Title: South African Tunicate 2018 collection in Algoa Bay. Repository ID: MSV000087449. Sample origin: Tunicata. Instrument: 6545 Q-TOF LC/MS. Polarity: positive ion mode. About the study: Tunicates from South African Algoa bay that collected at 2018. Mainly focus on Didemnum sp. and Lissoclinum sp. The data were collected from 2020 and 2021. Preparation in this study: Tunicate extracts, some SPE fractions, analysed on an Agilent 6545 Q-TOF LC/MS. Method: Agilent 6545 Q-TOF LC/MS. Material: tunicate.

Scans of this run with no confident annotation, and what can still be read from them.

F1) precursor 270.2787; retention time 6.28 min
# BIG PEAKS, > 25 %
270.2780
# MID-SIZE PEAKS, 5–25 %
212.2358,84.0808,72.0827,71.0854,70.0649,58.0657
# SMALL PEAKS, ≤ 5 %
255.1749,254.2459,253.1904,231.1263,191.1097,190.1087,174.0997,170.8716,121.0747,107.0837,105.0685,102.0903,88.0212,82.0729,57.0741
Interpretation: Best ion formula, uncertain: C17H36NO+.

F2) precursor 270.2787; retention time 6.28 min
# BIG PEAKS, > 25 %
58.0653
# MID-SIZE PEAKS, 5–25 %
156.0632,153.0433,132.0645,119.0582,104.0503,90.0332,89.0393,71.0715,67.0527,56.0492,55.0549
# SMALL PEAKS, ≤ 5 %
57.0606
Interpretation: The ion is C17H36NO+. A better scan would help confirm this.

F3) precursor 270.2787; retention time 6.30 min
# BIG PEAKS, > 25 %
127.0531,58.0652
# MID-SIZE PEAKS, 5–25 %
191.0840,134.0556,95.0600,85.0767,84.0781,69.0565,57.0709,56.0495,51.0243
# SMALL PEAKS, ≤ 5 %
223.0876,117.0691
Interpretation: The ion is C17H36NO+. A better scan would help confirm this.
Assigned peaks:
  58.0652 = C3H8N+
  56.0495 = C3H6N+

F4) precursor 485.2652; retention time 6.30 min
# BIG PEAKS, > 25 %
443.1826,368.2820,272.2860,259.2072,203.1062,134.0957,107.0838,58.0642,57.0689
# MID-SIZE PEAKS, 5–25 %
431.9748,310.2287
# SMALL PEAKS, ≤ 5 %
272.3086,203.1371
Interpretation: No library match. No confident formula. Fragments with one fitting formula: 134.0957 C9H12N+, 58.0642 C3H8N+.

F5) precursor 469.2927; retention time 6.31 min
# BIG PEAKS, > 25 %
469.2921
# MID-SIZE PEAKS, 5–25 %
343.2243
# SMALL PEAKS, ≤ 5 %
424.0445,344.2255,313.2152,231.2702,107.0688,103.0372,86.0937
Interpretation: Ion C27H42NaO5+, likely [M+Na]+ of C27H42O5; structure open. A better scan would help confirm this.
Assigned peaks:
  469.2921 = precursor
  343.2243 = C20H32NaO3+

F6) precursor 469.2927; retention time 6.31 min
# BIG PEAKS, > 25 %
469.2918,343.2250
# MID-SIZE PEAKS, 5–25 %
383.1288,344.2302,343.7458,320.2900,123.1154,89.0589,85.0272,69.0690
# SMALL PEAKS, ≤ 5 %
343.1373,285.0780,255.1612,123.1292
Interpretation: Ion C27H42NaO5+, likely [M+Na]+ of C27H42O5; structure open.
Assigned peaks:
  469.2918 = precursor
  69.0690 = C5H9+

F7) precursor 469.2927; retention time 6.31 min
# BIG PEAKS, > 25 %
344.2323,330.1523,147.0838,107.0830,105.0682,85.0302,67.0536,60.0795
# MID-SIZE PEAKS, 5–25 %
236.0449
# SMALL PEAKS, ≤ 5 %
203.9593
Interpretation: Ion C27H42NaO5+, likely [M+Na]+ of C27H42O5; structure open. A better scan would help confirm this.
Assigned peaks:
  344.2323 = C20H33NaO3+•
  67.0536 = C5H7+

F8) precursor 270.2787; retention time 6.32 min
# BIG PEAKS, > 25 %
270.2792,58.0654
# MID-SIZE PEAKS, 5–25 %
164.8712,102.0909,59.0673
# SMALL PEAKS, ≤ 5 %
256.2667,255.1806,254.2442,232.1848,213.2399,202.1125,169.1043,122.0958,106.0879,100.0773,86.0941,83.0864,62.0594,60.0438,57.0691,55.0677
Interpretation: Ion C17H36NO+, likely [M+H]+ of C17H35NO; structure open.
Possible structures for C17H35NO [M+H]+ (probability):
  4-tridecylmorpholine, CCCCCCCCCCCCCN1CCOCC1, p=30%
  not listed, p=70%
Assigned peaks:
  270.2792 = precursor
  102.0909 = C5H12NO+
  83.0864 = C6H11+
  62.0594 = C2H8NO+
  60.0438 = C2H6NO+
  58.0654 = C3H8N+
  57.0691 = C4H9+

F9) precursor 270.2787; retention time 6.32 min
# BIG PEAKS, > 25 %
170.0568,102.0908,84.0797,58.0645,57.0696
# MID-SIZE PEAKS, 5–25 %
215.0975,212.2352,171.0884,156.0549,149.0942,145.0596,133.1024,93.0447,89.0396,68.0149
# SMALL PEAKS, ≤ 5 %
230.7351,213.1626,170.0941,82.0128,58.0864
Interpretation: Best ion formula, uncertain: C17H36NO+.
Possible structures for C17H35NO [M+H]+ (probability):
  4-tridecylmorpholine, CCCCCCCCCCCCCN1CCOCC1, p=11%
  not listed, p=89%
Assigned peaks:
  102.0908 = C5H12NO+
  58.0645 = C3H8N+
  57.0696 = C4H9+

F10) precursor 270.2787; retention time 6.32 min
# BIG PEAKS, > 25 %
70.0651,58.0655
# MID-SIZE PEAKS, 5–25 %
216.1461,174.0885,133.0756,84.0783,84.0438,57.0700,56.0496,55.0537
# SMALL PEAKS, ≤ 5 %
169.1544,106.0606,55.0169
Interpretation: Best ion formula, uncertain: C17H36NO+.
Possible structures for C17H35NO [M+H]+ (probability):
  4-tridecylmorpholine, CCCCCCCCCCCCCN1CCOCC1, p=17%
  not listed, p=83%
Assigned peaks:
  70.0651 = C4H8N+
  58.0655 = C3H8N+
  57.0700 = C4H9+
  56.0496 = C3H6N+
  55.0537 = C4H7+
  55.0169 = C3H3O+

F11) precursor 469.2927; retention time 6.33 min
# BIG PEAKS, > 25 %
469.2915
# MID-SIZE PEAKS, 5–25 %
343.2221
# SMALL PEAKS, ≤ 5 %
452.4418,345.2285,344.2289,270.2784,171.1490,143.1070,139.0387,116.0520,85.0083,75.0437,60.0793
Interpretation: The ion is C27H42NaO5+. A better scan would help confirm this.

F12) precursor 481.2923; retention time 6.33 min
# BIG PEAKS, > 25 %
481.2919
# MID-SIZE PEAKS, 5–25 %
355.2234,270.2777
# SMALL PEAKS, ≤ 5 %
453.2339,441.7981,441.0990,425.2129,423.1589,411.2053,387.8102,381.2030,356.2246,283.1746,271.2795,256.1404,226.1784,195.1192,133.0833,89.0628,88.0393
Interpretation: Ion C28H42NaO5+, likely [M+Na]+ of C28H42O5; structure open. Class: Prenol lipids. A better scan would help confirm this.
Possible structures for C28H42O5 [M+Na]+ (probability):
  Chaxine B, CC(C)C(C)C=CC(C)C1CCC2C(=CC(=O)OC3(C)CCC(O)CC3=O)C(=O)CCC21C, p=29%
  CC(C)C(C)C=CC(C)C1CCC2C(=CC(=O)OC3CCC(C)(O)C(=O)C3)C(=O)CCC21C, p=4%
  not listed, p=67%
Assigned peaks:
  481.2919 = precursor
  381.2030 = C22H30NaO4+
  355.2234 = C21H32NaO3+

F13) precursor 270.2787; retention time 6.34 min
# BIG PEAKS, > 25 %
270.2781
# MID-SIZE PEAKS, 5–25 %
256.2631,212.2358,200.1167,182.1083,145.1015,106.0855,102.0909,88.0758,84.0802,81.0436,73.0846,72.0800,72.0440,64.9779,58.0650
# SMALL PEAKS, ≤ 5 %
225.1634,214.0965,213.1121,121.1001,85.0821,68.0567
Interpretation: Ion C17H36NO+, likely [M+H]+ of C17H35NO; structure open.

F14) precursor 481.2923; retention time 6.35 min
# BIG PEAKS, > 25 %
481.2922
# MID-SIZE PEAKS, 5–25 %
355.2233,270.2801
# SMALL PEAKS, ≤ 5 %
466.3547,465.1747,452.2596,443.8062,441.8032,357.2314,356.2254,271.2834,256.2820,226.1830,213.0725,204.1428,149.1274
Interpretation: Best ion formula, uncertain: C28H42NaO5+. A better scan would help confirm this.

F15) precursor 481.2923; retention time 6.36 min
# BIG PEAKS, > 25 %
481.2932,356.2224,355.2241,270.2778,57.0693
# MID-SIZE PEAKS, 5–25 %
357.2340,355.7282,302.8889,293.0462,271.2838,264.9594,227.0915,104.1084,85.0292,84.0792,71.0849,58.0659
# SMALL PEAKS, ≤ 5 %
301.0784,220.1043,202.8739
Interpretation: Ion C28H42NaO5+, likely [M+Na]+ of C28H42O5; structure open. Class: Prenol lipids. A better scan would help confirm this.
Possible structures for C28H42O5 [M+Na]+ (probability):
  Chaxine B, CC(C)C(C)C=CC(C)C1CCC2C(=CC(=O)OC3(C)CCC(O)CC3=O)C(=O)CCC21C, p=29%
  CC(C)C(C)C=CC(C)C1CCC2C(=CC(=O)OC3CCC(C)(O)C(=O)C3)C(=O)CCC21C, p=4%
  not listed, p=67%
Assigned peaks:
  481.2932 = precursor
  355.2241 = C21H32NaO3+
  227.0915 = C11H15O5+
  85.0292 = C4H5O2+
  71.0849 = C5H11+
  57.0693 = C4H9+

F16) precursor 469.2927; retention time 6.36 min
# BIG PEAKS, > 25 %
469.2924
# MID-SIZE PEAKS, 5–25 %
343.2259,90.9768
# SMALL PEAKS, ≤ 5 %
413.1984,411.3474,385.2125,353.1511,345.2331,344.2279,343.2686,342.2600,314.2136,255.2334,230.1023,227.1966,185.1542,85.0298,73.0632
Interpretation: The ion is C27H42NaO5+. A better scan would help confirm this.

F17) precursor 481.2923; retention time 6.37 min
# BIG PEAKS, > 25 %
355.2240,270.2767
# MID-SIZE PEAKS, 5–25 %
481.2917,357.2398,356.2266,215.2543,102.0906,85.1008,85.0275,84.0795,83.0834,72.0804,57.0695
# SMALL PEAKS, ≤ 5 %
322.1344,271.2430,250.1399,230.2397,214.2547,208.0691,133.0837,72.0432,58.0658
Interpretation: Ion C28H42NaO5+, likely [M+Na]+ of C28H42O5; structure open. Class: Prenol lipids. A better scan would help confirm this.
Possible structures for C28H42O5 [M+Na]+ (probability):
  Chaxine B, CC(C)C(C)C=CC(C)C1CCC2C(=CC(=O)OC3(C)CCC(O)CC3=O)C(=O)CCC21C, p=29%
  CC(C)C(C)C=CC(C)C1CCC2C(=CC(=O)OC3CCC(C)(O)C(=O)C3)C(=O)CCC21C, p=4%
  not listed, p=67%
Assigned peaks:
  481.2917 = precursor
  357.2398 = C21H34NaO3+
  355.2240 = C21H32NaO3+
  85.1008 = C6H13+
  85.0275 = C4H5O2+
  57.0695 = C4H9+

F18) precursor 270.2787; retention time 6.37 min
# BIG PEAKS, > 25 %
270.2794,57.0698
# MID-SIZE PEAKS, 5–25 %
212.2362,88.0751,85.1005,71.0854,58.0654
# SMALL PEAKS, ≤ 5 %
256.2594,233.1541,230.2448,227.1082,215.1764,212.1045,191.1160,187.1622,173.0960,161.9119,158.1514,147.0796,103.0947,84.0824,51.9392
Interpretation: Ion C17H36NO+, likely [M+H]+ of C17H35NO; structure open.
Assigned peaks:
  270.2794 = precursor
  212.2362 = C14H30N+ (C3H6O lost)
  88.0751 = C4H10NO+
  85.1005 = C6H13+
  71.0854 = C5H11+
  58.0654 = C3H8N+
  57.0698 = C4H9+

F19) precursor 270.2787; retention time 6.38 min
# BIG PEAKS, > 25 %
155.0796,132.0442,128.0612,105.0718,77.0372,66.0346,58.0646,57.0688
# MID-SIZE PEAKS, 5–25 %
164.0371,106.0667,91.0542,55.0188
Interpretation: The ion is C17H36NO+. A better scan would help confirm this.

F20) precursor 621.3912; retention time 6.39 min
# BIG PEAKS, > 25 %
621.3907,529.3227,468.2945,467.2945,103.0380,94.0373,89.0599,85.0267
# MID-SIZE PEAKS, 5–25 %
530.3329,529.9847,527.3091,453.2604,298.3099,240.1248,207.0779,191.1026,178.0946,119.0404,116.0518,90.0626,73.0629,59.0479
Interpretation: Best ion formula, uncertain: C33H59NaO7P+. Another ion of the same compound would help confirm this.

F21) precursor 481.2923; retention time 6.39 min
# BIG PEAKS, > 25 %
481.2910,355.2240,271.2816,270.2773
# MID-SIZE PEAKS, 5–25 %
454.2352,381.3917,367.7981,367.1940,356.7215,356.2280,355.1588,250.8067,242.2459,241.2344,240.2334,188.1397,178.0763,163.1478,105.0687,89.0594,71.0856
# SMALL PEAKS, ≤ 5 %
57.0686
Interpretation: Best ion formula, uncertain: C28H42NaO5+. A better scan would help confirm this.

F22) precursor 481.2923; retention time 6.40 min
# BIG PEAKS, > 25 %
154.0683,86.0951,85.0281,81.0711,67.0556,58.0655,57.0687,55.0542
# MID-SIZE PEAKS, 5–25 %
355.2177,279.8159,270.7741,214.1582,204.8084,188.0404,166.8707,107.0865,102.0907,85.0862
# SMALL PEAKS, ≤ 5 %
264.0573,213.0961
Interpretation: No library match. No confident formula. Fragments with one fitting formula: 85.0281 C4H5O2+, 58.0655 C3H8N+, 55.0542 C4H7+.
